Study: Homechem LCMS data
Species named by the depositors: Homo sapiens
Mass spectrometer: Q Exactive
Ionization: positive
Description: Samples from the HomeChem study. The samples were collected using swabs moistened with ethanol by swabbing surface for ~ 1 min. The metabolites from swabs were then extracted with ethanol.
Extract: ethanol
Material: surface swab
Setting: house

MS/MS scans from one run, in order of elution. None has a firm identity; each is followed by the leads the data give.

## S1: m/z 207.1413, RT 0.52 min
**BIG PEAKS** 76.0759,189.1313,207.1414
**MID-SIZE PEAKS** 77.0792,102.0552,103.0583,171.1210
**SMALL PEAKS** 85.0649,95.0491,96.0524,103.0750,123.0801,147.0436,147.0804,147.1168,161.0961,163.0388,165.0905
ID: Precursor loses H2O to 189.1313, 2 H2O to 171.1210. Ion formula C9H20NO4+; adduct and structure open. What was isolated is the M+1 isotope of that ion.

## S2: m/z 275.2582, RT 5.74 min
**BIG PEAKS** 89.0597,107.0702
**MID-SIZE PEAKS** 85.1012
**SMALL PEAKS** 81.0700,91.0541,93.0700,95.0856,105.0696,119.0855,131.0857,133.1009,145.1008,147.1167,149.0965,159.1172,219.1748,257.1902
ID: [M+H]+ of C16H34O3; a weak lead is 2-(2-dodecoxyethoxy)ethanol, CCCCCCCCCCCCOCCOCCO or something close to it.
Candidates for C16H34O3 [M+H]+, with the chance of each: 2-(2-dodecoxyethoxy)ethanol, CCCCCCCCCCCCOCCOCCO: 0.43; not listed: 0.57

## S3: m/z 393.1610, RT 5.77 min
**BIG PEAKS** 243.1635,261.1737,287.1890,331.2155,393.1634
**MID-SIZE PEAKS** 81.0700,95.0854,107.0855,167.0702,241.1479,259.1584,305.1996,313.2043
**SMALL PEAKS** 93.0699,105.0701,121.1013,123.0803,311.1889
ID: Precursor loses SO3 to 313.2043. Fragments with one fitting formula: 167.0702 C9H11O3+, 123.0803 C8H11O+, 121.1013 C9H13+, 107.0855 C8H11+, 105.0701 C8H9+, 95.0854 C7H11+, 93.0699 C7H9+, 81.0700 C6H9+.

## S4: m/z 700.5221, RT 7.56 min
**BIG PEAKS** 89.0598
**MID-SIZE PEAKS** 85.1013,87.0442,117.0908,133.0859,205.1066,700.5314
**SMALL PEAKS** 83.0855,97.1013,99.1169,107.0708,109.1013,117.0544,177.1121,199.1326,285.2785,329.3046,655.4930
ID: Ion formula probably C35H74NO12+. A better scan would help confirm this.

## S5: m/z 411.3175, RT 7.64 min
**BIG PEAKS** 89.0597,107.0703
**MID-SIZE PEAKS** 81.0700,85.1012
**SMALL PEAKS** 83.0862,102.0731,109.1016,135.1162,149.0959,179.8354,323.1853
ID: Fragments with one fitting formula: 149.0959 C10H13O+, 109.1016 C8H13+, 107.0703 C4H11O3+, 89.0597 C4H9O2+, 85.1012 C6H13+, 81.0700 C6H9+. Commonly read as 89.0597 (polyethylene glycol unit), though other structures fit.

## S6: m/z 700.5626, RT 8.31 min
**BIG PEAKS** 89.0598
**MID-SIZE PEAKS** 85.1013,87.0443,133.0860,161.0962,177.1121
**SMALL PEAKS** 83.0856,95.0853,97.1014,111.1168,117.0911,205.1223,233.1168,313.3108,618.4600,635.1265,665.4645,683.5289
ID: Fragments with one fitting formula: 133.0860 C6H13O3+, 117.0911 C6H13O2+, 97.1014 C7H13+, 89.0598 C4H9O2+, 87.0443 C4H7O2+, 85.1013 C6H13+. Commonly read as 133.0860 (polyethylene glycol unit), 89.0598 (polyethylene glycol unit), though other structures fit.
